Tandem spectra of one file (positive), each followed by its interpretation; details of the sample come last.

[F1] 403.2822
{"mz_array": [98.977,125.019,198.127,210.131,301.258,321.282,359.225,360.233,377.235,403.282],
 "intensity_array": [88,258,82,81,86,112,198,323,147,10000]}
Tentative composition C23H40NaO4+. This scan alone may not settle the call. Retention 8.0 min.

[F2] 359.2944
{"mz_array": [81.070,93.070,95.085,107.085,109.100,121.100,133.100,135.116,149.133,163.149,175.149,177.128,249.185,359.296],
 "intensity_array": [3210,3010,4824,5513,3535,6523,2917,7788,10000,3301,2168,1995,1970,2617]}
Tentatively Lithocholic acid, CC(CCC(=O)O)C1CCC2C3CCC4CC(O)CCC4(C)C3CCC12C (C24H40O3, [M+H-H2O]+). Class: Steroids and steroid derivatives. (p = 0.60). Retention 6.8 min.
Assigned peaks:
  359.296 = C24H39O2+ (precursor)
  149.133 = C11H17+
  135.116 = C10H15+
  133.100 = C10H13+
  121.100 = C9H13+
  109.100 = C8H13+
  107.085 = C8H11+
  95.085 = C7H11+
  93.070 = C7H9+
  81.070 = C6H9+
Ranked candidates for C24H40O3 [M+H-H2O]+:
  Lithocholic acid, CC(CCC(=O)O)C1CCC2C3CCC4CC(O)CCC4(C)C3CCC12C, p=0.60
  CC(CCC(=O)O)C1CCC2C3CCC4CCCC(O)C4(C)C3CCC12C, p=0.04
  7alpha-Hydroxy-5beta-cholan-24-oic Acid, CC(CCC(=O)O)C1CCC2C3C(O)CC4CCCCC4(C)C3CCC12C, p=0.03
  none of these, p=0.33

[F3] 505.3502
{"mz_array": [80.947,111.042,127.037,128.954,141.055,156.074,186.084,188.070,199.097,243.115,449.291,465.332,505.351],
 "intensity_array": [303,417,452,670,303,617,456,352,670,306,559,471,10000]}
Tentative composition C28H50NaO6+. This ion alone may not settle the call. Retention 7.6 min.

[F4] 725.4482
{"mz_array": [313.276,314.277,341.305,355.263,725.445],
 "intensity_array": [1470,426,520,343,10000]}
Tentative composition C43H67O5P2+. This scan alone may not settle the call. Retention 7.4 min.

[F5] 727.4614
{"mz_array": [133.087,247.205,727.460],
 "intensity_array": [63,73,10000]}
Tentatively CCCCCCCCCc1ccc(OCCOCCOCCOCCOCCOCCOCCOCCOCCOCCOCCO)cc1 (C37H68O12, [M+Na]+). This ion alone may not settle the call. (p = 0.60). Retention 6.9 min.
Assigned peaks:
  727.460 = C37H68NaO12+ (precursor)
  247.205 = C17H27O+

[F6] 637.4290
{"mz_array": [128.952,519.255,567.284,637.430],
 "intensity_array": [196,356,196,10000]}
Ion formula C34H62NaO9+; adduct and structure open. This ion alone may not settle the call. Retention 7.8 min.

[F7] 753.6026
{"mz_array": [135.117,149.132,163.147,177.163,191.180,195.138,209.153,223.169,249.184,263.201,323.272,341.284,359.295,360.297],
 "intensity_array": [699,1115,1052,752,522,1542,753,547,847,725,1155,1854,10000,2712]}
Ion formula C48H81O6+; adduct and structure open. Retention 6.8 min.

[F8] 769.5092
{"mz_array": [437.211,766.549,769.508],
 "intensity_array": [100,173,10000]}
Tentative composition C40H74NaO12+. This ion alone may not settle the call. Retention 7.7 min.

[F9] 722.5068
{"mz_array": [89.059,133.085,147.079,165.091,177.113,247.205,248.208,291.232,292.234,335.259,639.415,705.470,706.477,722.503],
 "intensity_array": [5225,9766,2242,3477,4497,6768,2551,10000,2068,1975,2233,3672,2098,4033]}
Ion formula C37H72NO12+; adduct and structure open. (p = 0.97). Retention 6.9 min.
Assigned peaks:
  722.503 = C37H72NO12+ (precursor)
  335.259 = C24H33N+•
  247.205 = C17H27O+
  165.091 = C10H13O2+
  133.085 = C6H13O3+
  89.059 = C4H9O2+

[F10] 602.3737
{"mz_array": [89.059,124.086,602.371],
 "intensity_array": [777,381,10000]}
Tentatively C#CCOCCOCCOCCOCCOCCOCCOCCOCCOCCOCCOCCOCCO (C27H52O13, [M+NH4]+). This scan alone may not settle the call. (p = 0.60). Retention 8.1 min.
Assigned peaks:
  602.371 = C27H56NO13+ (precursor)
  89.059 = C4H9O2+
Ranked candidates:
  C#CCOCCOCCOCCOCCOCCOCCOCCOCCOCCOCCOCCOCCO as [M+NH4]+, p=0.60
  CC(C)(C)OC(=O)NCCOCCOCCOCCOCCOCCOCCOCCOCCOCCOCCO as [M+H]+, p=0.03
  none of these, p=0.37

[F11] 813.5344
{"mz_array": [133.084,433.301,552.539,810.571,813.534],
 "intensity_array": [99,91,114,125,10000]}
Tentative composition C42H78NaO13+. This ion alone may not settle the call. Retention 7.7 min.

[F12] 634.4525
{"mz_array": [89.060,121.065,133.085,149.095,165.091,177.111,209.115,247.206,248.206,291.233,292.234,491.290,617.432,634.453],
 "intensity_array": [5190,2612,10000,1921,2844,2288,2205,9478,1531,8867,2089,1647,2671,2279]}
Tentatively Nonoxynol-9, CCCCCCCCCc1ccc(OCCOCCOCCOCCOCCOCCOCCOCCOCCO)cc1 (C33H60O10, [M+NH4]+). Class: Phenol ethers. (p = 0.53). Retention 7.0 min.
Assigned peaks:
  634.453 = C33H64NO10+ (precursor)
  247.206 = C17H27O+
  177.111 = C8H17O4+
  165.091 = C10H13O2+
  149.095 = C10H13O+
  133.085 = C6H13O3+
  121.065 = C8H9O+
  89.060 = C4H9O2+
Ranked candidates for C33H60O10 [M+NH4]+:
  Nonoxynol-9, CCCCCCCCCc1ccc(OCCOCCOCCOCCOCCOCCOCCOCCOCCO)cc1, p=0.53
  CCC(C)CCC(CC)c1ccc(OCCOCCOCCOCCOCCOCCOCCOCCOCCO)cc1, p=0.07
  CCC(C)CC(C)(CC)c1ccc(OCCOCCOCCOCCOCCOCCOCCOCCOCCO)cc1, p=0.06
  CCCCCCC(C)(C)c1ccc(OCCOCCOCCOCCOCCOCCOCCOCCOCCO)cc1, p=0.05
  none of these, p=0.29

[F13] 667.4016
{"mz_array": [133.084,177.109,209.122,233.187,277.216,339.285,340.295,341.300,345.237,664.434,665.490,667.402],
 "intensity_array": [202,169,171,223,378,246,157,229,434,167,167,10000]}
Ion formula C34H60NaO11+; adduct and structure open. This ion alone may not settle the call. Retention 7.1 min.

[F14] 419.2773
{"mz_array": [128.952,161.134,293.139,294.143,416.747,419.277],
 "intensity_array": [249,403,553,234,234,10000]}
Tentative composition C23H40NaO5+. This scan alone may not settle the call. Retention 6.9 min.

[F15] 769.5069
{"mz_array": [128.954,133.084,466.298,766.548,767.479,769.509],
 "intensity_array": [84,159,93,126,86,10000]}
Tentative composition C40H74NaO12+. This ion alone may not settle the call. Retention 7.7 min.

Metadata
Organism or sample type: Homo sapiens
MS platform: maXis
Preparation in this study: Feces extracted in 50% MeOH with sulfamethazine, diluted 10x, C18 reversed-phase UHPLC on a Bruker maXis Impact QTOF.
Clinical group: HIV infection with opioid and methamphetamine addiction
Treatment: with buffer
Extract: 50% methanol
Method: C18 RP-UHPLC, Bruker maXis Impact
Material: feces
Project: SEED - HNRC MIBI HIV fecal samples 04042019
